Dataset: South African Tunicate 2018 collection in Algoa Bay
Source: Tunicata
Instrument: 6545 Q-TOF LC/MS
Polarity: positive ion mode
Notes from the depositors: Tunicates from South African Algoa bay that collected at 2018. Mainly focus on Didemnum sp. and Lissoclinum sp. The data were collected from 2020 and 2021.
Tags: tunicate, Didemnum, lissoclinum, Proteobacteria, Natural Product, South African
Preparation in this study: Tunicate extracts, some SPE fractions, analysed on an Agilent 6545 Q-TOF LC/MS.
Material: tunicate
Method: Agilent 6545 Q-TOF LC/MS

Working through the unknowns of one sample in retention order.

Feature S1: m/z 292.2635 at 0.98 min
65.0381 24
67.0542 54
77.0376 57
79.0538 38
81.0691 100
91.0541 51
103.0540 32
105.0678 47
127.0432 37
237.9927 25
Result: Tentative composition C19H34NO+.
Peak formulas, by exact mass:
65.0381 C5H5+
67.0542 C5H7+
77.0376 C6H5+
79.0538 C6H7+
81.0691 C6H9+
91.0541 C7H7+
103.0540 C8H7+

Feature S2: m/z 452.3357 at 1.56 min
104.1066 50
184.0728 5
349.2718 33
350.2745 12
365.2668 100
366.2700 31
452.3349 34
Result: Tentative composition C24H47NNaO5+. Another ion of the same compound would help confirm this.
Peak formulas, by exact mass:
104.1066 C5H14NO+
452.3349 C24H47NNaO5+ (precursor)

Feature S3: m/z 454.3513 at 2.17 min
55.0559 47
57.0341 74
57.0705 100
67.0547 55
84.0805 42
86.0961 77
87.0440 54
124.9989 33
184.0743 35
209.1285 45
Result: Small ions: 87.0440 C4H7O2+, 86.0961 C5H12N+, 84.0805 C5H10N+, 67.0547 C5H7+, 57.0705 C4H9+, 57.0341 C3H5O+. No formula scored well. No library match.
